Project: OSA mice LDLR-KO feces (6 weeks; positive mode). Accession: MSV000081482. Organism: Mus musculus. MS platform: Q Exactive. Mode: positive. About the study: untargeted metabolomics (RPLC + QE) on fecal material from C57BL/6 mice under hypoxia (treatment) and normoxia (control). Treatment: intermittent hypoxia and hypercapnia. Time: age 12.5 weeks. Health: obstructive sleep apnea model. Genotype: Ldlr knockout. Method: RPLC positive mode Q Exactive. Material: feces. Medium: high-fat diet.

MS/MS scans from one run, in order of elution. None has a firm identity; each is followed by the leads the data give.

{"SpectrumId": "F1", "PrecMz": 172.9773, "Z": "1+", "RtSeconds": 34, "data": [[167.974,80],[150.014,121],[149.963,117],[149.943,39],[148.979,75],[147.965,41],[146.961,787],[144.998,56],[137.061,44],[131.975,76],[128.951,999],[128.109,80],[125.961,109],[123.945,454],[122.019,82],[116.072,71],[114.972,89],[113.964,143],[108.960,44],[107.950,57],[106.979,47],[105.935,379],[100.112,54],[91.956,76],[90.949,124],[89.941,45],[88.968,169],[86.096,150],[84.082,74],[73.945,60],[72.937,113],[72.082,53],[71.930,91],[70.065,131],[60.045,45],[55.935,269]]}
Likely inorganic or metal-containing ion. Confidence 0.80.

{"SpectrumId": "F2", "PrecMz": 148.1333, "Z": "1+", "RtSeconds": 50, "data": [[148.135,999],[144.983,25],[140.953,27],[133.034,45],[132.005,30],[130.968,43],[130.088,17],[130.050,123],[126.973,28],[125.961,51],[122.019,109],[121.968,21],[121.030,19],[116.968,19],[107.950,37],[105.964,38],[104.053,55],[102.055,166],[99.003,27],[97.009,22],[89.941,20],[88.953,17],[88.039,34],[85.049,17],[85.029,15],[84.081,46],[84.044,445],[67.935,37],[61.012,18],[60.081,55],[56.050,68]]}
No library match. No confident formula. By mass alone: 60.081 C3H10N+.

{"SpectrumId": "F3", "PrecMz": 146.1178, "Z": "1+", "RtSeconds": 54, "data": [[146.120,195],[130.088,146],[130.050,168],[129.140,52],[129.056,21],[128.072,40],[127.040,24],[124.015,147],[123.966,154],[123.024,39],[122.019,276],[118.969,22],[118.066,44],[112.113,67],[110.061,20],[102.055,181,"C4H8NO2+ (C3H8 lost)"],[101.116,63],[100.113,358],[100.076,87,"C5H10NO+ (C2H6O lost)"],[100.048,27],[99.044,195],[97.009,84],[88.953,46],[88.040,46,"C3H6NO2+ (C4H10 lost)"],[87.101,72],[87.044,131,"C4H7O2+ (C3H9N lost)"],[86.096,999,"C5H12N+ (C2H4O2 lost)"],[85.029,52],[84.960,26],[84.081,278,"C5H10N+ (C2H6O2 lost)"],[84.044,471,"C4H6NO+ (C3H10O lost)"],[83.050,50,"C5H7O+ (C2H9NO lost)"],[81.034,58],[72.081,422,"C4H10N+ (C3H6O2 lost)"],[71.050,58,"C4H7O+ (C3H9NO lost)"],[60.081,97,"C3H10N+ (C4H6O2 lost)"]]}
Composition C7H16NO2+; not identified further. A better scan would help confirm this. Confidence 0.98.

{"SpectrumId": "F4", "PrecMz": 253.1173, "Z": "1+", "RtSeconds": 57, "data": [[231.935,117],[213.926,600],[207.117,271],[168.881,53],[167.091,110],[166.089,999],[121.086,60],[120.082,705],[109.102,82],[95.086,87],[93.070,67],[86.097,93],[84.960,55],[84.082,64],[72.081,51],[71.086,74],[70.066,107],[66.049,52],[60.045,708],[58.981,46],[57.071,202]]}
Composition C12H17N2O4+; not identified further. A better scan would help confirm this. Much of the strong signal is not assigned to this ion.

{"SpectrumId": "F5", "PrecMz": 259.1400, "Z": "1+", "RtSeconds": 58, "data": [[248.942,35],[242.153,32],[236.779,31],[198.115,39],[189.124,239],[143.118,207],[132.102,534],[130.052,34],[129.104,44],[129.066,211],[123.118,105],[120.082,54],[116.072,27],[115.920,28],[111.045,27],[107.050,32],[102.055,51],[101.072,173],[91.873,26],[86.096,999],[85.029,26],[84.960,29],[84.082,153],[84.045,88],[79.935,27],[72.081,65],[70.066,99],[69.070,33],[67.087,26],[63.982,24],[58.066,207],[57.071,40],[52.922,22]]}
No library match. Ranked ion formulas (unconfirmed): C10H19N4O4+ (score 0.28, explains 73%). By mass alone: 143.118 C7H15N2O+, 129.066 C5H9N2O2+, 102.055 C4H8NO2+, 86.096 C5H12N+, 84.045 C4H6NO+, 72.081 C4H10N+, 70.066 C4H8N+, 58.066 C3H8N+.

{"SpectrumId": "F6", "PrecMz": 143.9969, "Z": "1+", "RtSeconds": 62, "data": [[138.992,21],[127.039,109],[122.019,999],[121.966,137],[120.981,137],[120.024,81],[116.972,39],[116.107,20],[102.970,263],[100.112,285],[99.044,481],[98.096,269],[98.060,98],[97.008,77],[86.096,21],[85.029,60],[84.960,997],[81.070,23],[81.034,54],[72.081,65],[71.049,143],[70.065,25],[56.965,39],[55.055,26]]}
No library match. No confident formula.

{"SpectrumId": "F7", "PrecMz": 289.1500, "Z": "1+", "RtSeconds": 63, "data": [[289.152,999,"C14H22N2NaO3+ precursor"],[279.070,54],[271.209,35],[266.911,48],[261.058,165],[245.152,35],[237.909,42],[189.126,160,"C13H17O+"],[173.131,45],[171.116,245],[159.078,271,"C9H12NaO+"],[144.123,68],[144.103,45],[143.118,692,"C7H15N2O+"],[132.104,209],[132.067,48],[131.082,272,"C5H11N2O2+"],[121.085,34],[120.082,192],[113.071,33,"C5H9N2O+"],[106.075,35],[105.071,48,"C8H9+"],[90.977,127],[86.097,396,"C5H12N+"],[74.061,191,"C3H8NO+"],[73.085,40],[72.081,504,"C4H10N+"],[70.066,68,"C4H8N+"],[66.075,30],[60.045,42,"C2H6NO+"],[50.958,25]]}
Best ion formula, uncertain: C14H22N2NaO3+. This ion alone may not settle the call. Confidence 0.61.

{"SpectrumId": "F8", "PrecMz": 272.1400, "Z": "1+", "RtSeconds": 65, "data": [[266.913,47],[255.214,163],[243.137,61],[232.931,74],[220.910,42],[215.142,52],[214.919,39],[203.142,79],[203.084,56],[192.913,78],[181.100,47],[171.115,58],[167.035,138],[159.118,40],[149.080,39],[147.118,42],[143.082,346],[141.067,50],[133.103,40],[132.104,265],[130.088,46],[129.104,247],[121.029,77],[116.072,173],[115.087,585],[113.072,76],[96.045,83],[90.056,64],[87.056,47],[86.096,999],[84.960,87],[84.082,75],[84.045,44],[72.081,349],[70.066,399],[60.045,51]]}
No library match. Ranked ion formulas (unconfirmed): C15H18N3O2+ (score 0.32, explains 64%). By mass alone: 113.072 C5H9N2O+, 96.045 C5H6NO+, 90.056 C3H8NO2+, 86.096 C5H12N+, 84.082 C5H10N+, 72.081 C4H10N+, 70.066 C4H8N+, 60.045 C2H6NO+.

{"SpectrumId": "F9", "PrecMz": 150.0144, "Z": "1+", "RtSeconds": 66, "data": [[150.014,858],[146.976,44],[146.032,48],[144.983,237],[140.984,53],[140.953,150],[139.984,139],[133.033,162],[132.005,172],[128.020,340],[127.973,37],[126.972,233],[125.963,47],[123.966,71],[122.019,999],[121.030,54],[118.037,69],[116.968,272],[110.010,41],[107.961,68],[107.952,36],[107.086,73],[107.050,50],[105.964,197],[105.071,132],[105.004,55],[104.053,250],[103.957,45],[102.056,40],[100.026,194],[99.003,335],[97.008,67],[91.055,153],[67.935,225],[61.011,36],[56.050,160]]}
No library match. No confident formula. Mass differences fit H2O to 132.005, CO to 122.019.

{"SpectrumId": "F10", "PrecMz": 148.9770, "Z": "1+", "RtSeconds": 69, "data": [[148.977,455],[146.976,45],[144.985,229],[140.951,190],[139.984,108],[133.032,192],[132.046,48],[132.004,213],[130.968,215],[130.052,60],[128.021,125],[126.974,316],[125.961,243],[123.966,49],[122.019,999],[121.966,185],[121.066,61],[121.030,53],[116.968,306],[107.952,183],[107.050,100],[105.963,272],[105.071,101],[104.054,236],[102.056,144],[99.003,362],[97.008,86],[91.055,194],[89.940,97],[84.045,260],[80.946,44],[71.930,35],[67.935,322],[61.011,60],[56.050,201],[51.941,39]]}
Likely inorganic or metal-containing ion. Confidence 0.80.

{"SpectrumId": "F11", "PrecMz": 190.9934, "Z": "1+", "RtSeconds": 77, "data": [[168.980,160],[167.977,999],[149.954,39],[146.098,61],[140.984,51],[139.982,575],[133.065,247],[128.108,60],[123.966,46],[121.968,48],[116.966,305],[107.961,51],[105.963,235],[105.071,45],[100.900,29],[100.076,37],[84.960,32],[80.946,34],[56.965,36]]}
Likely inorganic or metal-containing ion. Confidence 0.80.

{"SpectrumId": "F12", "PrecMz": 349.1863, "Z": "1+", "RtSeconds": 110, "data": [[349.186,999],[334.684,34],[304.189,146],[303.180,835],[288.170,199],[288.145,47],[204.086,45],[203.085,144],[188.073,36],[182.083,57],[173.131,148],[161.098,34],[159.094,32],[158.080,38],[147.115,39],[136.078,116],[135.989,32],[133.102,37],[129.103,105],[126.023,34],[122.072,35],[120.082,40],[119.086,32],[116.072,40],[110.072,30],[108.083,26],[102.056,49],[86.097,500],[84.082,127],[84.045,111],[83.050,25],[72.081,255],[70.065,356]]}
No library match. Ranked ion formulas (unconfirmed): C17H25N4O4+ (score 0.33, explains 83%). Mass differences fit CH2O2 to 303.180. By mass alone: 102.056 C4H8NO2+, 86.097 C5H12N+, 84.082 C5H10N+, 84.045 C4H6NO+, 72.081 C4H10N+, 70.065 C4H8N+.

{"SpectrumId": "F13", "PrecMz": 217.1551, "Z": "1+", "RtSeconds": 110, "data": [[217.158,38],[208.099,28],[194.944,468],[172.954,129],[160.077,62],[157.135,173],[155.071,33],[147.123,66],[146.118,999,"C7H16NO2+ (C3H5NO lost)"],[144.082,157],[120.082,32],[111.045,47,"C6H7O2+"],[110.072,61],[87.101,30],[86.096,852,"C5H12N+"],[84.961,31],[84.081,60,"C5H10N+"],[83.050,30],[76.040,25],[72.082,129,"C4H10N+"],[70.066,37],[69.071,33],[56.966,32],[55.055,26]]}
Ion C10H21N2O3+, likely [M+H]+ of C10H20N2O3; structure open. Likely class: Carboxylic acids and derivatives. A better scan would help confirm this. Confidence 0.93.

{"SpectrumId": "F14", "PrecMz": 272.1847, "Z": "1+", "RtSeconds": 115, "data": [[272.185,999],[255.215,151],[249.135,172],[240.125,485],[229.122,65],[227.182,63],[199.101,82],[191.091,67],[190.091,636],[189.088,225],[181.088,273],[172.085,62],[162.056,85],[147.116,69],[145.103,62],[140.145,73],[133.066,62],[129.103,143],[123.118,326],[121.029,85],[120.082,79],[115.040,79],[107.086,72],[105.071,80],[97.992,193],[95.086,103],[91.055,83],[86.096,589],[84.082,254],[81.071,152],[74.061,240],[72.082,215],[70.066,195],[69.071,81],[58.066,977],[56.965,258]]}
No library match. No confident formula. By mass alone: 115.040 C5H7O3+, 107.086 C8H11+, 95.086 C7H11+, 86.096 C5H12N+, 84.082 C5H10N+, 81.071 C6H9+, 74.061 C3H8NO+, 72.082 C4H10N+, 70.066 C4H8N+, 69.071 C5H9+, 58.066 C3H8N+.

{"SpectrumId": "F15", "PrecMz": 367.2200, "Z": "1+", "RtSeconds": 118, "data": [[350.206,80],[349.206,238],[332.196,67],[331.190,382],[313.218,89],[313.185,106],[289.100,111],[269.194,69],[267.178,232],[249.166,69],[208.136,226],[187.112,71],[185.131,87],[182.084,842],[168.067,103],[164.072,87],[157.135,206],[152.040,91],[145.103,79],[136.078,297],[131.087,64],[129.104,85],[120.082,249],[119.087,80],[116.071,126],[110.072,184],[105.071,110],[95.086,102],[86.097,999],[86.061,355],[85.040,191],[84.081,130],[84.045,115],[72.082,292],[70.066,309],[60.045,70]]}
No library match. No confident formula. By mass alone: 131.087 C10H11+, 119.087 C9H11+, 116.071 C5H10NO2+, 105.071 C8H9+, 95.086 C7H11+, 86.097 C5H12N+, 86.061 C4H8NO+, 85.040 C3H5N2O+, 84.081 C5H10N+, 84.045 C4H6NO+, 72.082 C4H10N+, 70.066 C4H8N+, 60.045 C2H6NO+.
